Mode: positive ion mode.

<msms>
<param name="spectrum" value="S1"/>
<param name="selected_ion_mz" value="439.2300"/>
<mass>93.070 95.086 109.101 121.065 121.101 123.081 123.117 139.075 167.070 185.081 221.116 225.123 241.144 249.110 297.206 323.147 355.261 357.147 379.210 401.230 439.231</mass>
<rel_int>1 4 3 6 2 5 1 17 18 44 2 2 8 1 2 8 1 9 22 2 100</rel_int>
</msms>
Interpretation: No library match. Formula candidates: C21H36NaO8+ 0.22. Neutral losses: C2H4O2 to 379.210. Small ions: 123.081 C8H11O+, 121.065 C8H9O+, 109.101 C8H13+, 95.086 C7H11+. tR 10.4 min.

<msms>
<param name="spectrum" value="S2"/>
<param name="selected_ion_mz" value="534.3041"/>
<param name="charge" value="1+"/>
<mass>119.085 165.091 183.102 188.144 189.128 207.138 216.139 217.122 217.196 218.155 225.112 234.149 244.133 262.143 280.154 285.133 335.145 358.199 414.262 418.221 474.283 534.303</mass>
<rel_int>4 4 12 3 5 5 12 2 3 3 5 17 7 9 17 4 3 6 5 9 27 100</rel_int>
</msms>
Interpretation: Ion C27H45NNaO8+, likely [M+Na]+ of C27H45NO8; structure open. tR 10.6 min.
Peak formulas, by exact mass: m/z 119.085 C9H11+; m/z 165.091 C10H13O2+; m/z 183.102 C10H15O3+; m/z 188.144 C13H18N+; m/z 189.128 C13H17O+; m/z 207.138 C13H19O2+; m/z 216.139 C14H18NO+; m/z 217.122 C14H17O2+; m/z 217.196 C16H25+; m/z 218.155 C14H20NO+; m/z 225.112 C12H17O4+; m/z 234.149 C14H20NO2+; m/z 244.133 C15H18NO2+; m/z 262.143 C15H20NO3+; m/z 280.154 C15H22NO4+; m/z 285.133 C14H21O6+; m/z 358.199 C19H29NNaO4+; m/z 414.262 C23H37NNaO4+; m/z 418.221 C21H33NNaO6+; m/z 474.283 C25H41NNaO6+; m/z 534.303 precursor

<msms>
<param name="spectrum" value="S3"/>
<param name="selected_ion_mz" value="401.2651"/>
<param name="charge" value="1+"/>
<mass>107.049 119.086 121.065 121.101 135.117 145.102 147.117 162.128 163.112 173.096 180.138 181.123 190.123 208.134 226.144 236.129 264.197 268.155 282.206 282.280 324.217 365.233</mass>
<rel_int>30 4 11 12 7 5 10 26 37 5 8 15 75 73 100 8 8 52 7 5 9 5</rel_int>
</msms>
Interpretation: Ion formula probably C20H37N2O6+. tR 10.1 min.
Peak formulas, by exact mass: m/z 107.049 C7H7O+; m/z 119.086 C9H11+; m/z 121.065 C8H9O+; m/z 121.101 C9H13+; m/z 135.117 C10H15+; m/z 145.102 C11H13+; m/z 147.117 C11H15+; m/z 162.128 C11H16N+; m/z 163.112 C11H15O+; m/z 173.096 C12H13O+; m/z 180.138 C11H18NO+; m/z 181.123 C11H17O2+; m/z 190.123 C12H16NO+; m/z 208.134 C12H18NO2+; m/z 226.144 C12H20NO3+; m/z 264.197 C16H26NO2+; m/z 268.155 C14H22NO4+; m/z 282.206 C16H28NO3+; m/z 282.280 C18H36NO+; m/z 324.217 C18H30NO4+

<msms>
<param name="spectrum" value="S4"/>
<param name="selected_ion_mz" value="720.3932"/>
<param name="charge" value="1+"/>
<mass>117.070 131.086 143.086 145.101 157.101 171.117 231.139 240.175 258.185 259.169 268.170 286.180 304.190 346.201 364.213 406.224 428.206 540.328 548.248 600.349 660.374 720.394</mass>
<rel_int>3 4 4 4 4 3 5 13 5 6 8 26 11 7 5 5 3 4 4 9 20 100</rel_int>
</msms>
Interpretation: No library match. Formula candidates: C36H59NNaO12+ 0.20. Neutral losses: C2H4O2 to 660.374, C6H12O6 to 540.328. Small ions: 171.117 C13H15+, 157.101 C12H13+, 145.101 C11H13+, 143.086 C11H11+, 131.086 C10H11+, 117.070 C9H9+. tR 10.8 min.

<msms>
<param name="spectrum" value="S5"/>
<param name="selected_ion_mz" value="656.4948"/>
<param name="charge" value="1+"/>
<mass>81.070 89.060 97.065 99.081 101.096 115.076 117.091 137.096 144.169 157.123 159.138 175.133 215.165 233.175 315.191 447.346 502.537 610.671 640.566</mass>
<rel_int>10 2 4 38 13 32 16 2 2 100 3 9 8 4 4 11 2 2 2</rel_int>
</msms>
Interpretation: Ion C33H70NO11+, likely [M+NH4]+ of C33H66O11; structure open. Likely class: Organooxygen compounds. tR 10.5 min.
Possible structures for C33H66O11 [M+NH4]+ (probability): C=CCOCC(C)OCC(C)OCC(C)OCC(C)OCC(C)OCC(C)OCC(C)OCC(C)OCC(C)OCC(C)O (in silico), p=0.15; C=CCOC(C)COC(C)COC(C)COC(C)COC(C)COC(C)COC(C)COC(C)COC(C)COC(C)CO (in silico), p=0.05; none of these, p=0.80
Peak formulas, by exact mass: m/z 81.070 C6H9+; m/z 99.081 C6H11O+; m/z 101.096 C6H13O+; m/z 115.076 C6H11O2+; m/z 117.091 C6H13O2+; m/z 157.123 C9H17O2+; m/z 175.133 C9H19O3+; m/z 215.165 C12H23O3+

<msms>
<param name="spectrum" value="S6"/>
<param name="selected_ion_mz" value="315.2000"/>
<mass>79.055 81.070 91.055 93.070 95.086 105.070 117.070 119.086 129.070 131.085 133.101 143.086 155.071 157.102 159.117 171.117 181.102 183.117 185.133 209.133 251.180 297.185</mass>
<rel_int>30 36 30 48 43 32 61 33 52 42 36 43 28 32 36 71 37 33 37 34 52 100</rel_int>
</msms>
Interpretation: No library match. No confident formula. Small ions: 155.071 C8H11O3+, 105.070 C8H9+, 95.086 C7H11+, 93.070 C7H9+, 91.055 C7H7+, 81.070 C6H9+, 79.055 C6H7+. Often a marker: 91.055 (benzyl or tropylium); isomers are possible. tR 10.4 min.

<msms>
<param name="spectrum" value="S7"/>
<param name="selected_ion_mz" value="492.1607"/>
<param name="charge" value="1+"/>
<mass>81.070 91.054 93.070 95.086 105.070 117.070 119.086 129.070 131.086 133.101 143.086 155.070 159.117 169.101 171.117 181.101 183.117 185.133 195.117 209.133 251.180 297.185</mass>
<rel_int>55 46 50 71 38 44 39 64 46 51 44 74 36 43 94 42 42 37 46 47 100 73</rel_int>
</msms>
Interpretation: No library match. No confident formula. Small ions: 171.117 C13H15+, 169.101 C13H13+, 159.117 C12H15+, 155.070 C8H11O3+, 143.086 C11H11+, 133.101 C10H13+, 131.086 C10H11+, 129.070 C10H9+, 119.086 C9H11+, 117.070 C9H9+, 105.070 C8H9+, 95.086 C7H11+, 93.070 C7H9+, 91.054 C7H7+, 81.070 C6H9+. Often a marker: 91.054 (benzyl or tropylium); isomers are possible. tR 10.3 min.

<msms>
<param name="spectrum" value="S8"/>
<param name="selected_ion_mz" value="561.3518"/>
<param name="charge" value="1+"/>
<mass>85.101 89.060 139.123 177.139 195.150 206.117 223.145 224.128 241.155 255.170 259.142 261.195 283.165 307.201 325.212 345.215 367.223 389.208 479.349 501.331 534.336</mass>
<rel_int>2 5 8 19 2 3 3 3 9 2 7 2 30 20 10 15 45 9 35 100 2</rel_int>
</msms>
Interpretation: Ion formula probably C29H50N2NaO7+. This ion alone may not settle the call. tR 10.8 min.
Peak formulas, by exact mass: m/z 139.123 C8H15N2+; m/z 177.139 C11H17N2+; m/z 241.155 C12H21N2O3+; m/z 259.142 C13H20N2NaO2+; m/z 283.165 C14H23N2O4+; m/z 307.201 C17H27N2O3+; m/z 325.212 C17H29N2O4+; m/z 345.215 C18H30N2NaO3+; m/z 367.223 C19H31N2O5+; m/z 479.349 C27H47N2O5+; m/z 501.331 C27H46N2NaO5+

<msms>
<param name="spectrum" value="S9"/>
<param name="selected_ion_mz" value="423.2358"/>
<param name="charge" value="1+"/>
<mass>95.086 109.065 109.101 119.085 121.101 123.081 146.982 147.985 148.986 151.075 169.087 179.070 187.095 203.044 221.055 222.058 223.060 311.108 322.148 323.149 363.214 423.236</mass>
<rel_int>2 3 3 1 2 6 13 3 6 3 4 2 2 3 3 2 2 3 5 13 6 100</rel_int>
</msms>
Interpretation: Ion formula probably C21H36NaO7+. This spectrum alone may not be enough to confirm it. tR 10.4 min.

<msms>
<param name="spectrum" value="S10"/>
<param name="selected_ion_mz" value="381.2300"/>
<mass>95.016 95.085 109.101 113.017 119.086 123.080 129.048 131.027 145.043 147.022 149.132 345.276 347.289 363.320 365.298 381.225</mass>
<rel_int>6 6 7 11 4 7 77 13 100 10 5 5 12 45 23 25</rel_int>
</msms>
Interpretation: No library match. No confident formula. Small ions: 123.080 C8H11O+, 109.101 C8H13+, 95.085 C7H11+. tR 10.8 min.

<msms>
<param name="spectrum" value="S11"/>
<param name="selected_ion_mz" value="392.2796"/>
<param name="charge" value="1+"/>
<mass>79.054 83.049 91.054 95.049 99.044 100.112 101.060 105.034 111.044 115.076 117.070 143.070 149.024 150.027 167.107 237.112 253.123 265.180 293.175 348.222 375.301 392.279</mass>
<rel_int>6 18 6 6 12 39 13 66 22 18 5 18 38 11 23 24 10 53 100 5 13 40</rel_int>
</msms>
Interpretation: Ion formula probably C23H38NO4+. tR 10.2 min.
Peak formulas, by exact mass: m/z 79.054 C6H7+; m/z 83.049 C5H7O+; m/z 91.054 C7H7+; m/z 95.049 C6H7O+; m/z 99.044 C5H7O2+; m/z 100.112 C6H14N+; m/z 101.060 C5H9O2+; m/z 105.034 C7H5O+; m/z 111.044 C6H7O2+; m/z 115.076 C6H11O2+; m/z 117.070 C9H9+; m/z 143.070 C7H11O3+; m/z 149.024 C8H5O3+; m/z 167.107 C10H15O2+; m/z 237.112 C13H17O4+; m/z 265.180 C16H25O3+; m/z 293.175 C17H25O4+; m/z 392.279 precursor

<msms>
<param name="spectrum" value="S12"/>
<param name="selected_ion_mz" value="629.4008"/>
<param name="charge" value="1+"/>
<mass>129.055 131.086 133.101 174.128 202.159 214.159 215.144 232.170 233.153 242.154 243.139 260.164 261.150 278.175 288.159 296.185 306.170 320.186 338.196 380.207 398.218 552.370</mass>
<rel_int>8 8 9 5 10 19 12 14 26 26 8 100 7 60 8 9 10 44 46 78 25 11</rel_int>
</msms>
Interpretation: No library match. Formula candidates: C32H57N2O10+ 0.70. Assuming C32H57N2O10+: main product ions: 398.218 C20H32NO7+, 380.207 C20H30NO6+, 338.196 C18H28NO5+, 320.186 C18H26NO4+, 306.170 C17H24NO4+, 288.159 C17H22NO3+, 278.175 C16H24NO3+, 261.150 C16H21O3+, 260.164 C16H22NO2+, 243.139 C16H19O2+, 242.154 C16H20NO+, 233.153 C15H21O2+, 232.170 C15H22NO+, 215.144 C15H19O+, 214.159 C15H20N+, 202.159 C14H20N+, 174.128 C12H16N+, 133.101 C10H13+, 131.086 C10H11+, 129.055 C6H9O3+. tR 10.8 min.

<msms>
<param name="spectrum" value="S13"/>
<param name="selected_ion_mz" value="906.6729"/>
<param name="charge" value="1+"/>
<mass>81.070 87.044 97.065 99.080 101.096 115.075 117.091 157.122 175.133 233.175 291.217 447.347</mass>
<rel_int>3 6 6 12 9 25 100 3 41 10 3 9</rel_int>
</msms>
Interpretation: [M+NH4]+ of C45H92O16, probably CC(O)COC(C)COC(C)COC(C)COC(C)COC(C)COC(C)COC(C)COC(C)COC(C)COC(C)COC(C)COC(C)COC(C)COC(C)CO. Likely class: Organooxygen compounds. tR 10.5 min.
Possible structures for C45H92O16 [M+NH4]+ (probability): CC(O)COC(C)COC(C)COC(C)COC(C)COC(C)COC(C)COC(C)COC(C)COC(C)COC(C)COC(C)COC(C)COC(C)COC(C)CO, p=0.77; none of these, p=0.23
Peak formulas, by exact mass: m/z 87.044 C4H7O2+; m/z 97.065 C6H9O+; m/z 99.080 C6H11O+; m/z 101.096 C6H13O+; m/z 115.075 C6H11O2+; m/z 117.091 C6H13O2+; m/z 175.133 C9H19O3+; m/z 233.175 C12H25O4+; m/z 447.347 C28H47O4+

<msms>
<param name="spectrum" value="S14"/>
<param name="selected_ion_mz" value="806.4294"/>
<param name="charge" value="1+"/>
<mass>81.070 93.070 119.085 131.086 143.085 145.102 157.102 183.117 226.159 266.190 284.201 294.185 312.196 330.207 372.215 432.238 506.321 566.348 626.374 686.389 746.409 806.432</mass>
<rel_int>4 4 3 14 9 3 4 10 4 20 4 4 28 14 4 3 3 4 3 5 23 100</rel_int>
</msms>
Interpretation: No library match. No confident formula. Neutral losses: C2H4O2 to 746.409. Small ions: 157.102 C12H13+, 145.102 C11H13+, 143.085 C11H11+, 131.086 C10H11+, 119.085 C9H11+, 93.070 C7H9+, 81.070 C6H9+. tR 10.8 min.

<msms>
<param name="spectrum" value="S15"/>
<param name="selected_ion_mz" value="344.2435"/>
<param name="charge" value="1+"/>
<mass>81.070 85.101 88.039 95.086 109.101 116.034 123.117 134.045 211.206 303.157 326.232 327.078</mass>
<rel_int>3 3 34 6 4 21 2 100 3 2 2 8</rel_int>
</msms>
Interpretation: [M+H]+ of C18H33NO5; a weak lead is N-Myristoyl Aspartic acid, CCCCCCCCCCCCCC(=O)NC(CC(=O)O)C(=O)O or something close to it. Likely class: Carboxylic acids and derivatives. tR 10.2 min.
Possible structures for C18H33NO5 [M+H]+ (probability): N-Myristoyl Aspartic acid, CCCCCCCCCCCCCC(=O)NC(CC(=O)O)C(=O)O, p=0.67; none of these, p=0.33
Peak formulas, by exact mass: m/z 88.039 C3H6NO2+; m/z 95.086 C7H11+; m/z 116.034 C4H6NO3+; m/z 134.045 C4H8NO4+

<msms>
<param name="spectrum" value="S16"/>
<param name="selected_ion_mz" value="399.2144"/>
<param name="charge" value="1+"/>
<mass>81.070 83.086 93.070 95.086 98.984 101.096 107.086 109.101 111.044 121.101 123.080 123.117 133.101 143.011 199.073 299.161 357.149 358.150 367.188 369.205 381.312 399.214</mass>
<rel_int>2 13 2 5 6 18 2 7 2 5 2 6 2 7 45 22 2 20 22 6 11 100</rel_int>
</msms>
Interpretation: Ion formula probably C22H32NaO5+. This ion alone may not settle the call. tR 10.5 min.
Peak formulas, by exact mass: m/z 81.070 C6H9+; m/z 83.086 C6H11+; m/z 93.070 C7H9+; m/z 95.086 C7H11+; m/z 101.096 C6H13O+; m/z 107.086 C8H11+; m/z 109.101 C8H13+; m/z 111.044 C6H7O2+; m/z 121.101 C9H13+; m/z 123.080 C8H11O+; m/z 123.117 C9H15+; m/z 133.101 C10H13+; m/z 143.011 C7H4NaO2+; m/z 199.073 C11H12NaO2+; m/z 299.161 C17H24NaO3+; m/z 367.188 C21H28NaO4+; m/z 369.205 C21H30NaO4+; m/z 399.214 precursor

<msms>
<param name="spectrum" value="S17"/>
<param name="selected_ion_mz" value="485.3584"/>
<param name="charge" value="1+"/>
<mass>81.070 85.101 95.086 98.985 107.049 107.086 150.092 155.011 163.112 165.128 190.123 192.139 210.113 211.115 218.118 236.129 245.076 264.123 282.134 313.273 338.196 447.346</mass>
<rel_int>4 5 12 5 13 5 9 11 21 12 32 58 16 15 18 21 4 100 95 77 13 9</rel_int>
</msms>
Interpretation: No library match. No confident formula. Small ions: 165.128 C11H17O+, 163.112 C11H15O+, 150.092 C9H12NO+, 107.049 C7H7O+, 95.086 C7H11+. tR 10.8 min.

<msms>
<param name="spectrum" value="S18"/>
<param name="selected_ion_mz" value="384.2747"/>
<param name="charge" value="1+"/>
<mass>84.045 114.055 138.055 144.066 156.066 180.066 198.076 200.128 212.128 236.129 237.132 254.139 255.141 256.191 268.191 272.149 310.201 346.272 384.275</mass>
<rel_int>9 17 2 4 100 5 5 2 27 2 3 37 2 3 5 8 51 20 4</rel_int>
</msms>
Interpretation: Ion formula probably C21H38NO5+. tR 10.6 min.
Peak formulas, by exact mass: m/z 84.045 C4H6NO+; m/z 114.055 C5H8NO2+; m/z 156.066 C7H10NO3+; m/z 180.066 C9H10NO3+; m/z 198.076 C9H12NO4+; m/z 212.128 C11H18NO3+; m/z 254.139 C13H20NO4+; m/z 268.191 C15H26NO3+; m/z 272.149 C13H22NO5+; m/z 310.201 C17H28NO4+; m/z 384.275 precursor

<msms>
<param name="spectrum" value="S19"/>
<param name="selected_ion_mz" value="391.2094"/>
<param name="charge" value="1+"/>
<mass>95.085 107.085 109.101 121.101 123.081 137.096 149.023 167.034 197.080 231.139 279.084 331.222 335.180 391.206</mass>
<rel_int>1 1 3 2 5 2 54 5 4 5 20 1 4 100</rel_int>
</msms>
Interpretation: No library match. Formula candidates: C20H32NaO6+ 0.16. Small ions: 123.081 C8H11O+, 109.101 C8H13+. tR 10.5 min.

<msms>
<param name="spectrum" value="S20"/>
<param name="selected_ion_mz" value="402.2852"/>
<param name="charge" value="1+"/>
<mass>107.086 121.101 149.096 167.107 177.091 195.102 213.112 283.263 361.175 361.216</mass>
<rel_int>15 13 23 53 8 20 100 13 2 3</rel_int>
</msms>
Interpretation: Ion formula probably C21H40NO6+. tR 10.6 min.
Peak formulas, by exact mass: m/z 107.086 C8H11+; m/z 121.101 C9H13+; m/z 149.096 C10H13O+; m/z 167.107 C10H15O2+; m/z 177.091 C11H13O2+; m/z 195.102 C11H15O3+; m/z 213.112 C11H17O4+; m/z 283.263 C18H35O2+

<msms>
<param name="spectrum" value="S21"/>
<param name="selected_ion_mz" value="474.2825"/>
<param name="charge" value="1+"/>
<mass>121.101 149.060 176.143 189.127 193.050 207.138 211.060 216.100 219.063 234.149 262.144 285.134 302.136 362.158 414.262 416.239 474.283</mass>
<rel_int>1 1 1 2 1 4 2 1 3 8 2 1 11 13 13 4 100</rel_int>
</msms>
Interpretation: Ion C25H41NNaO6+, likely [M+Na]+ of C25H41NO6; structure open. tR 10.6 min.
Peak formulas, by exact mass: m/z 121.101 C9H13+; m/z 149.060 C9H9O2+; m/z 176.143 C12H18N+; m/z 189.127 C13H17O+; m/z 193.050 C10H9O4+; m/z 207.138 C13H19O2+; m/z 211.060 C10H11O5+; m/z 216.100 C11H15NNaO2+; m/z 219.063 C10H12NaO4+; m/z 234.149 C14H20NO2+; m/z 262.144 C15H20NO3+; m/z 285.134 C14H21O6+; m/z 302.136 C15H21NNaO4+; m/z 362.158 C17H25NNaO6+; m/z 414.262 C23H37NNaO4+; m/z 474.283 precursor

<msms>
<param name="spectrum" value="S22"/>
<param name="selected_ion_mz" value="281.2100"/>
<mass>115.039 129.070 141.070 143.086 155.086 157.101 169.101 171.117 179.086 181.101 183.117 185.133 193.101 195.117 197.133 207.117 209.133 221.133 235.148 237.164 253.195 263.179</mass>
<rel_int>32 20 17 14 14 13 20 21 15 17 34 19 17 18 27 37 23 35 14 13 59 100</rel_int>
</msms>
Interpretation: Ion formula probably C17H29O3+. This scan alone may not settle the call. Some main peaks are unassigned, so the spectrum may be mixed. tR 10.3 min.

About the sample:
Organism or sample type: Pseudo-nitzschia multiseries
Instrument: Q-Exactive
Study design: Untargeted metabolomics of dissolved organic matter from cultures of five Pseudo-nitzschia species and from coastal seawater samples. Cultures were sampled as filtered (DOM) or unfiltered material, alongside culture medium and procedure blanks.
Sample: material: culture dissolved organic matter; extract: filtered (DOM)
Title: Pseudonitzschia Metabolomes
